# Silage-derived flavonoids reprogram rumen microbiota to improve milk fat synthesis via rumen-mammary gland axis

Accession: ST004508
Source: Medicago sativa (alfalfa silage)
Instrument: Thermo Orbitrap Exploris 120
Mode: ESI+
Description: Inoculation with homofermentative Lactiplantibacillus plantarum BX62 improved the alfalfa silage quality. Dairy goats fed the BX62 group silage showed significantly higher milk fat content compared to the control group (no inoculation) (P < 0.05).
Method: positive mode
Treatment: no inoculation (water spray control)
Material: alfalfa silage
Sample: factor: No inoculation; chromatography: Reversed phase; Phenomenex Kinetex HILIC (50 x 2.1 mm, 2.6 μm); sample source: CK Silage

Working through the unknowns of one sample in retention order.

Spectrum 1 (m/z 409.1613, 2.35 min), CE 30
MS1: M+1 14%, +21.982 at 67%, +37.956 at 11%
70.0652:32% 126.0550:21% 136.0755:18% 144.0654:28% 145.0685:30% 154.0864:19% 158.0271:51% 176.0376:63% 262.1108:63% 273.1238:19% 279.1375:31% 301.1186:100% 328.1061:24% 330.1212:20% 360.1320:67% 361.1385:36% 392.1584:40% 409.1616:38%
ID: Fragments with one fitting formula: 154.0864 C8H12NO2+, 144.0654 C6H10NO3+, 136.0755 C8H10NO+, 126.0550 C6H8NO2+, 70.0652 C4H8N+.

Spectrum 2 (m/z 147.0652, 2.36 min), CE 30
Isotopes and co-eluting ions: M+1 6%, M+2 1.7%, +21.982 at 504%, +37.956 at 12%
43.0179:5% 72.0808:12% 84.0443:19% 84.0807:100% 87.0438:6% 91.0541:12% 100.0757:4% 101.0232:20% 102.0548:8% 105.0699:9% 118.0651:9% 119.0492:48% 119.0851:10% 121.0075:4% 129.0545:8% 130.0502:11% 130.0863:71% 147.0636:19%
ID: Precursor loses C2H6O to 101.0232. Fragments with one fitting formula: 129.0545 C6H9O3+, 102.0548 C4H8NO2+, 101.0232 C4H5O3+, 87.0438 C4H7O2+, 84.0807 C5H10N+, 84.0443 C4H6NO+, 43.0179 C2H3O+.

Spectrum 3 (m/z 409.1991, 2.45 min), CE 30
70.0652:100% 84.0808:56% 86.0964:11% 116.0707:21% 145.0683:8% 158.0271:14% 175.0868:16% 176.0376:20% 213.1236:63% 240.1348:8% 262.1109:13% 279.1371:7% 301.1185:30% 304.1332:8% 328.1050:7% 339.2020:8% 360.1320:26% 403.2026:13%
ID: Fragments with one fitting formula: 116.0707 C5H10NO2+, 86.0964 C5H12N+, 84.0808 C5H10N+, 70.0652 C4H8N+. The spectrum may be mixed.

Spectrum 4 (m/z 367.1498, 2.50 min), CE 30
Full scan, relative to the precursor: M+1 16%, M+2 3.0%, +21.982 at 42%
72.0808:9% [C4H10N+] 105.0335:16% [C7H5O+] 159.0918:11% [C10H11N2+] 173.1285:21% [C8H17N2O2+] 201.1231:8% [C9H17N2O3+] 243.1131:16% [C14H15N2O2+] 257.0921:12% [C14H13N2O3+] 271.1078:100% [C15H15N2O3+ (loss of C2H8O4)] 272.1118:11% 281.1494:19% [C14H21N2O4+ (loss of C3H2O3)] 287.1024:18% [C15H15N2O4+ (loss of C2H8O3)] 289.1189:8% [C15H17N2O4+ (loss of C2H6O3)] 299.1029:34% [C16H15N2O4+ (loss of CH8O3)] 305.1140:7% [C15H17N2O5+ (loss of C2H6O2)] 317.1133:42% [C16H17N2O5+ (loss of CH6O2)] 335.1240:48% [C16H19N2O6+ (loss of CH4O)] 351.1348:9% 367.1507:14% [precursor]
ID: C17H23N2O7+; most likely C17H22N2O7 as [M+H]+. No structure assigned. (p = 0.78)

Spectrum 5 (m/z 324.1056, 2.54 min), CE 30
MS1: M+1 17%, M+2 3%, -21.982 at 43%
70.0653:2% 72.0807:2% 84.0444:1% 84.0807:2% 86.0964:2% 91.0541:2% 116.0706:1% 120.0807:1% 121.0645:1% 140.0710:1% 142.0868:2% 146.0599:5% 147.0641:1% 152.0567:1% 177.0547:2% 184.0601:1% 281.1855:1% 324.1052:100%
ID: Formula candidates: C13H19NNaO7+ 0.19. Fragments with one fitting formula: 142.0868 C7H12NO2+, 140.0710 C7H10NO2+, 120.0807 C8H10N+, 116.0706 C5H10NO2+, 91.0541 C7H7+, 86.0964 C5H12N+, 84.0807 C5H10N+, 84.0444 C4H6NO+, 72.0807 C4H10N+, 70.0653 C4H8N+.

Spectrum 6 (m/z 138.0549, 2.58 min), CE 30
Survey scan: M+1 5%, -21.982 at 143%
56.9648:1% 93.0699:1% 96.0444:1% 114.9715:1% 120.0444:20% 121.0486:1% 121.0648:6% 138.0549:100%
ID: Precursor loses H2O to 120.0444. Fragments with one fitting formula: 96.0444 C5H6NO+.

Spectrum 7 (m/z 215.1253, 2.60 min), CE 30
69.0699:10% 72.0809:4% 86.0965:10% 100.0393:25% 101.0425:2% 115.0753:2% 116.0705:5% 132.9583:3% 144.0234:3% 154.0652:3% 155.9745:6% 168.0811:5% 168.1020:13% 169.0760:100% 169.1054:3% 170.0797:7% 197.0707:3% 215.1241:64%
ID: Fragments with one fitting formula: 86.0965 C5H12N+. The spectrum may be mixed.

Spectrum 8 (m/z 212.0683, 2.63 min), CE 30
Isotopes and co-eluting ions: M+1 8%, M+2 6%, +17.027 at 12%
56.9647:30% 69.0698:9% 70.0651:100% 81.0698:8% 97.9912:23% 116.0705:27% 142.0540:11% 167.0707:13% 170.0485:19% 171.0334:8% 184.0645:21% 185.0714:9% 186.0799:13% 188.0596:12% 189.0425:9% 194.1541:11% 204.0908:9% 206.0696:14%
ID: Ion formula probably C8H15KNO3+. Another ion of the same compound would help confirm this.

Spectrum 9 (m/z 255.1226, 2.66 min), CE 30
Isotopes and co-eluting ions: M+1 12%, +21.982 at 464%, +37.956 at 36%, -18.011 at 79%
57.0335:18% [C3H5O+] 75.0442:9% [C3H7O2+] 86.0965:5% 103.0542:11% [C8H7+] 119.0491:13% [C8H7O+] 121.0648:10% [C8H9O+] 131.0491:96% [C9H7O+] 132.0525:5% 137.0597:28% [C8H9O2+] 138.0677:14% [C8H10O2+•] 141.0159:100% 142.0193:11% 151.0754:15% [C9H11O2+] 154.0839:23% 156.0766:11% 163.0754:36% [C10H11O2+ (loss of C3H8O3)] 166.0624:38% [C9H10O3+•] 181.0859:38% [C10H13O3+ (loss of C3H6O2)]
ID: C13H19O5+; most likely C13H18O5 as [M+H]+. No structure assigned. (p = 0.96)

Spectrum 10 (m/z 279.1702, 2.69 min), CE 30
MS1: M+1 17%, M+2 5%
72.0808:1% 81.0699:1% 86.0964:23% [C5H12N+] 109.0646:2% 120.0807:100% [C8H10N+] 121.0843:5% 132.1018:4% 166.0862:1% 176.0335:2% 185.0400:1% 231.0163:2% 233.1649:2% 249.0288:1% 279.1695:10% [precursor]
ID: Tentatively H-Phe-Leu-OH, CC(C)CC(NC(=O)C(N)Cc1ccccc1)C(=O)O or a related isomer (C15H22N2O3, [M+H]+). Class: Carboxylic acids and derivatives. (p = 0.55)

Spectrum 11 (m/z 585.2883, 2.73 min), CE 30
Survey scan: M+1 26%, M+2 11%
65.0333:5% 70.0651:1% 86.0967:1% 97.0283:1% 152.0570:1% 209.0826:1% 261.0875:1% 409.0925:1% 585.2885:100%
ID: Fragments with one fitting formula: 97.0283 C5H5O2+, 86.0967 C5H12N+, 70.0651 C4H8N+.

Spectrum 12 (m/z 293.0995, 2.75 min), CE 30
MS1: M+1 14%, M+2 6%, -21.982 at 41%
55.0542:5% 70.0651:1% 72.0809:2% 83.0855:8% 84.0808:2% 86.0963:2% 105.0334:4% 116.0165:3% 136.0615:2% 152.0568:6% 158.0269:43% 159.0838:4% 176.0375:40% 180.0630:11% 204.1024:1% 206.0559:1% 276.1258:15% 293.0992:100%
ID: Fragments with one fitting formula: 83.0855 C6H11+, 55.0542 C4H7+.

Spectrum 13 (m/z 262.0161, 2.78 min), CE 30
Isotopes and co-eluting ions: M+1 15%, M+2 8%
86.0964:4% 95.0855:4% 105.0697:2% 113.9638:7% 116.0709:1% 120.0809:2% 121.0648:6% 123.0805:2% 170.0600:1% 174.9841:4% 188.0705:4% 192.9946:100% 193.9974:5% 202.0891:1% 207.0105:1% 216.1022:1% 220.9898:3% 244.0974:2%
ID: Reads as iron adduct ion (FeC11H12NO3+). (p = 0.56)

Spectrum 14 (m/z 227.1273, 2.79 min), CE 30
71.0491:16% [C4H7O+ (piece *C=CCCO)] 85.0647:84% [C5H9O+ (piece *CC=CCCO)] 95.0490:23% [C6H7O+] 99.0440:12% [C5H7O2+] 107.0854:12% [C8H11+] 113.0209:12% 115.0753:26% [C6H11O2+] 121.1010:14% [C9H13+] 131.0855:33% [C10H11+ (loss of C2H8O4)] 133.1011:20% [C10H13+ (loss of C2H6O4)] 145.1010:16% [C11H13+ (loss of CH6O4)] 149.0960:47% [C10H13O+ (loss of C2H6O3)] 153.0909:20% [C9H13O2+ (loss of C3H6O2)] 163.1117:21% [C11H15O+ (loss of CH2O2 + H2O)] 167.1066:30% [C10H15O2+ (piece *C1CCC(=O)C1CC=CCCO)] 191.1067:60% [C12H15O2+ (loss of 2 H2O)] 209.1171:58% [C12H17O3+ (loss of H2O)] 227.1268:100% [precursor]
ID: Likely 12-hydroxyjasmonic acid, O=C(O)CC1CCC(=O)C1CC=CCCO (C12H18O4, [M+H]+). Class: Fatty Acyls. (p = 0.83) The spectrum may be mixed.
Possible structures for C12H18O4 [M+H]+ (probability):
0.83 12-hydroxyjasmonic acid, O=C(O)CC1CCC(=O)C1CC=CCCO
0.03 5-[2-(5-acetyloxolan-2-yl)ethyl]oxolan-2-one, CC(=O)C1CCC(CCC2CCC(=O)O2)O1
0.14 none of these

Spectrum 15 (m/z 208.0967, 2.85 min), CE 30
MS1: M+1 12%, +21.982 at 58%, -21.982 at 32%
95.0491:5% [C6H7O+] 107.0854:4% 119.0492:3% 120.0807:100% [C8H10N+ phenylalanine immonium] 121.0651:4% [C8H9O+ (loss of C3H5NO2)] 121.0841:5% 125.0961:5% [C8H13O+ (loss of C3HNO2)] 147.0443:3% 149.0598:8% [C9H9O2+ (piece *C(Cc1ccccc1)C(=O)O)] 149.0959:5% [C10H13O+ (loss of CHNO2)] 151.1116:3% 153.0910:6% [C9H13O2+ (loss of C2HNO)] 162.0913:19% [C10H12NO+ (loss of CH2O2)] 166.0862:37% [C9H12NO2+ (loss of C2H2O)] 167.0705:16% [C9H11O3+ (loss of C2H3N)] 175.0389:6% 177.0547:4% [C10H9O3+ (loss of CH5N)] 208.0977:3% [precursor]
ID: Likely N-acetylphenylalanine, CC(=O)NC(Cc1ccccc1)C(=O)O (C11H13NO3, [M+H]+). Class: Carboxylic acids and derivatives. (p = 0.72).
Possible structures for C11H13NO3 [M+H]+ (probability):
0.72 N-acetylphenylalanine, CC(=O)NC(Cc1ccccc1)C(=O)O
0.28 none of these

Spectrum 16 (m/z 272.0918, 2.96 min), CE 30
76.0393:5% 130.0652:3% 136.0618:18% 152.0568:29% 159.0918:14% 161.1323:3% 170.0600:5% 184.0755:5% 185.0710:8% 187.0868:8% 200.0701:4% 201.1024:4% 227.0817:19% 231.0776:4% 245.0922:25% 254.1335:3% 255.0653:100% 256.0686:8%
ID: Ion formula probably C15H14NO4+. The spectrum may be mixed.

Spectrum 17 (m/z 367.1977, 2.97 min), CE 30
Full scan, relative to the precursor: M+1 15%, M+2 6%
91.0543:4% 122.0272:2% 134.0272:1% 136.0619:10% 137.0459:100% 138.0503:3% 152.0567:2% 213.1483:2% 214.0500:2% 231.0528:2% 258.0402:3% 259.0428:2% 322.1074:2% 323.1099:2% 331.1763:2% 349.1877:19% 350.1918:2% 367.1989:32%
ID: Formula candidates: C17H27N4O5+ 0.62. If right, neutral C17H26N4O5, [M+H]+. Under C17H27N4O5+: fragments: 349.1877 C17H25N4O4+, 137.0459 C5H5N4O+, 91.0543 C7H7+. Precursor loses H2O to 349.1877.

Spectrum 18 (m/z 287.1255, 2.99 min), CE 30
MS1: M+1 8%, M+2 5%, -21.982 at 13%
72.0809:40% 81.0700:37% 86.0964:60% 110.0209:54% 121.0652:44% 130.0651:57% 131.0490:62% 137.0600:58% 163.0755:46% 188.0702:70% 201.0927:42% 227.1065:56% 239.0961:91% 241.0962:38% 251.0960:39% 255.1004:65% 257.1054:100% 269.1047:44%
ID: Precursor loses CH4O to 255.1004. Fragments with one fitting formula: 137.0600 C8H9O2+, 130.0651 C9H8N+, 121.0652 C8H9O+, 86.0964 C5H12N+, 81.0700 C6H9+, 72.0809 C4H10N+.

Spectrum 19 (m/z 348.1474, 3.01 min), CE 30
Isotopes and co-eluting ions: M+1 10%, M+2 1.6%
76.0215:20% [C2H6NS+] 88.0393:18% [C3H6NO2+] 120.0114:33% [C3H6NO2S+] 122.0271:97% [C3H8NO2S+] 136.0619:34% 145.1012:18% [C11H13+] 163.1118:33% [C11H15O+] 173.0960:20% [C12H13O+] 191.1068:54% [C12H15O2+] 209.1173:35% [C12H17O3+] 227.1279:53% [C12H19O4+] 266.1211:35% [C14H20NO2S+ (loss of CH6O4)] 284.1314:34% [C14H22NO3S+ (loss of CH2O2 + H2O)] 302.1425:22% [C14H24NO4S+ (loss of CH2O2)] 304.1772:34% 312.1268:69% [C15H22NO4S+ (loss of 2 H2O)] 330.1393:24% 348.1484:100% [precursor]
ID: C15H26NO6S+; most likely C15H25NO6S as [M+H]+. No structure assigned. (p = 0.87).
Possible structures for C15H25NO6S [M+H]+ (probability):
0.06 NC(CSC(C=CCCCCCCC(=O)O)CC(=O)O)C(=O)O (in silico)
0.04 NC(CSC1CC(=O)OC1CCCCCCCC(=O)O)C(=O)O (in silico)
0.90 none of these

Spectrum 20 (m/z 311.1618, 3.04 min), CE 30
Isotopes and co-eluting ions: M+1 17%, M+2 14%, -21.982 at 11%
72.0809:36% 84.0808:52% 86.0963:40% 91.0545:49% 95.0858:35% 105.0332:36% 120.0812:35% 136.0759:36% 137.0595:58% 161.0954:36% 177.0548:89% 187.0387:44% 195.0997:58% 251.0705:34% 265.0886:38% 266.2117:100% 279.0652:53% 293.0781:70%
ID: Fragments with one fitting formula: 136.0759 C8H10NO+, 120.0812 C8H10N+, 95.0858 C7H11+, 91.0545 C7H7+, 86.0963 C5H12N+, 84.0808 C5H10N+, 72.0809 C4H10N+.

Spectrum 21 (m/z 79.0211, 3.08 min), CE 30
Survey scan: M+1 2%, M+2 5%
43.0543:1% 52.0308:2% 55.0179:2% 61.0106:5% [C2H5S+ (loss of H2O)] 62.0183:1% 63.9978:6% 79.0212:100% [precursor]
ID: Likely Dimethyl sulfoxide, C[S+](C)[O-] (C2H6OS, [M+H]+). Class: Sulfoxides. (p = 0.84).
Possible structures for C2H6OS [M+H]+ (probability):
0.84 Dimethyl sulfoxide, C[S+](C)[O-]
0.09 2-Mercaptoethanol, OCCS
0.07 none of these

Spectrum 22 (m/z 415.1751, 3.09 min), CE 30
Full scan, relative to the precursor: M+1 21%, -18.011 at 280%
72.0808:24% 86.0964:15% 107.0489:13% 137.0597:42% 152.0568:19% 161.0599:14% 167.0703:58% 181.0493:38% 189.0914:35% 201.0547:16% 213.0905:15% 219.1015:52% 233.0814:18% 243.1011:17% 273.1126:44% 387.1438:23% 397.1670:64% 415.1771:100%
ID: Formula candidates: C24H23N4O3+ 0.11. Precursor loses C2H4 to 387.1438. Fragments with one fitting formula: 86.0964 C5H12N+, 72.0808 C4H10N+.

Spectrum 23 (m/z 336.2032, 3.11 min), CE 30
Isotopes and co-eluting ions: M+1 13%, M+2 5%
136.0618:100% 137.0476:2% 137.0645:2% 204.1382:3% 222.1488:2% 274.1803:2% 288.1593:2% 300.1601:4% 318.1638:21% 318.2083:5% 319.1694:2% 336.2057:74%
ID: Formula candidates: C16H26N5O3+ 0.12. Fragments with one fitting formula: 136.0618 C5H6N5+.

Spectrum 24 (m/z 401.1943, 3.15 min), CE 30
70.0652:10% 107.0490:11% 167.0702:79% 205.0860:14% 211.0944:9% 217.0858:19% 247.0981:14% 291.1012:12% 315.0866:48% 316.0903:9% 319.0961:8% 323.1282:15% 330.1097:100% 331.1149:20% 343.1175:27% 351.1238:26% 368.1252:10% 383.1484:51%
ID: Fragments with one fitting formula: 107.0490 C7H7O+, 70.0652 C4H8N+. The spectrum may be mixed.

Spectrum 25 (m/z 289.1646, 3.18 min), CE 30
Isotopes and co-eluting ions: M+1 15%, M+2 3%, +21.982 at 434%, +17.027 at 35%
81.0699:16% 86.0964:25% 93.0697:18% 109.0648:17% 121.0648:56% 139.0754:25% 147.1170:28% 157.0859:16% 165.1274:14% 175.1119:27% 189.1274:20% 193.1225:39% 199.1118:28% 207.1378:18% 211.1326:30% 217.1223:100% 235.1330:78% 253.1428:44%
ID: Precursor loses 2 H2O to 253.1428, 3 H2O to 235.1330. Fragments with one fitting formula: 165.1274 C11H17O+, 157.0859 C8H13O3+, 109.0648 C7H9O+, 93.0697 C7H9+, 86.0964 C5H12N+, 81.0699 C6H9+.
